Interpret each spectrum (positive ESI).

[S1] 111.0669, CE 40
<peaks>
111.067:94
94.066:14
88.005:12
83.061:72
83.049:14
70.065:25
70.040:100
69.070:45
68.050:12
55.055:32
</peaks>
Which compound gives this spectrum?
Composition C4H7N4+; not identified further. The spectrum may be mixed. Retention time: 24.9 min.

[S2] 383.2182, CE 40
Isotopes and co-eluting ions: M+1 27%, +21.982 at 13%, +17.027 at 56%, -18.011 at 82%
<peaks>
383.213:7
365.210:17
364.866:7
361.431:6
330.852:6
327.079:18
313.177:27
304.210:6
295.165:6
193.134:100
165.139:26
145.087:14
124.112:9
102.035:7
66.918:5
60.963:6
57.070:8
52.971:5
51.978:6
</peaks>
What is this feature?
Ranked ion formulas (unconfirmed): C19H31N2O6+ 0.88. Top candidate: [M+H]+ of C19H30N2O6. Under C19H31N2O6+: main product ions: 313.177 C15H25N2O5+, 193.134 C11H17N2O+, 165.139 C10H17N2+, 145.087 C7H13O3+, 124.112 C8H14N+, 102.035 C7H4N+, 57.070 C4H9+. Retention time: 25.0 min.

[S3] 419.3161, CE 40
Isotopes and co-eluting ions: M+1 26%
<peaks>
203.219:5
149.024:98 [C8H5O3+]
127.149:11 [C9H19+]
85.101:54 [C6H13+]
71.086:100 [C5H11+]
57.070:41 [C4H9+]
50.008:4
</peaks>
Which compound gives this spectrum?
Likely formula C26H42O4 ([M+H]+, ion C26H43O4+). Likely class: Benzene and substituted derivatives. Estimated probability 0.98. Retention time: 25.0 min.
Candidates for C26H42O4 [M+H]+, with the chance of each: Diisononyl phthalate, CC(C)CCCCCCOC(=O)c1ccccc1C(=O)OCCCCCCC(C)C: 30%; Bis(3,5,5-trimethylhexyl) phthalate, CC(CCOC(=O)c1ccccc1C(=O)OCCC(C)CC(C)(C)C)CC(C)(C)C: 5%; bis(2,4-dimethylheptyl) benzene-1,2-dicarboxylate, CCCC(C)CC(C)COC(=O)c1ccccc1C(=O)OCC(C)CC(C)CCC: 3%; other: 62%

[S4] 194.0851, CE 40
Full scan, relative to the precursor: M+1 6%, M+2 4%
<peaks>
177.113:3
163.073:1
163.054:1
151.097:4
149.024:3
148.084:3
133.086:25 [C6H13O3+ loss of CH3NS]
124.014:2
123.011:2
117.960:3
107.070:6 [C4H11O3+ loss of C3H5NS]
89.060:100 [C4H9O2+ loss of C3H7NOS]
73.084:5
72.081:6 [C4H10N+ loss of C3H6O3S]
72.077:1
60.933:1
</peaks>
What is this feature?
Ion formula probably C7H16NO3S+. Estimated probability 0.73. Retention time: 25.0 min.

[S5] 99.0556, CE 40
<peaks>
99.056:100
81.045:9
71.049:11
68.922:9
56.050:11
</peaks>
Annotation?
Likely formula C4H6N2O ([M+H]+, ion C4H7N2O+). The spectrum may be mixed. Retention time: 24.9 min.

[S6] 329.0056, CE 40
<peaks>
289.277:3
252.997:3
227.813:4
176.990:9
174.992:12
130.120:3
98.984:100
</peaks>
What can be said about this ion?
Ion formula probably C9H19Cl3O4P+. The selected precursor is its M+2 isotope peak. Estimated probability 0.66. Retention time: 25.0 min.

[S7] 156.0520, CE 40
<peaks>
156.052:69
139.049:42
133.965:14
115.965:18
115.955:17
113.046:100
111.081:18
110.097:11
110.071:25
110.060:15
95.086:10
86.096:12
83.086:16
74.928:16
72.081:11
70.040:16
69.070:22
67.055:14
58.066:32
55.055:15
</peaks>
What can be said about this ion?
Ion formula probably C4H6N5O2+. This spectrum alone may not be enough to confirm it. The spectrum may be mixed. Retention time: 25.0 min.

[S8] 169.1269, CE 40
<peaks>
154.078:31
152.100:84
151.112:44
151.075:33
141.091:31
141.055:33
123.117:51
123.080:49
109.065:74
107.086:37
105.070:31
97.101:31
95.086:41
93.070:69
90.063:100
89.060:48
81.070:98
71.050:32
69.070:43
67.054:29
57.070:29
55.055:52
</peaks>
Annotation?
Composition C6H18NO4+; not identified further. The selected precursor is its M+1 isotope peak. The spectrum may be mixed. Retention time: 25.0 min.

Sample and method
Instrument: Thermo Q Exactive HF-X Orbitrap
Sample metadata: method: positive ion data-dependent MS/MS; run type: pooled QC; chromatography: HILIC; SeQuant ZIC- pHILIC (150 x 2.1mm,5um); material: Blood (serum)
Title: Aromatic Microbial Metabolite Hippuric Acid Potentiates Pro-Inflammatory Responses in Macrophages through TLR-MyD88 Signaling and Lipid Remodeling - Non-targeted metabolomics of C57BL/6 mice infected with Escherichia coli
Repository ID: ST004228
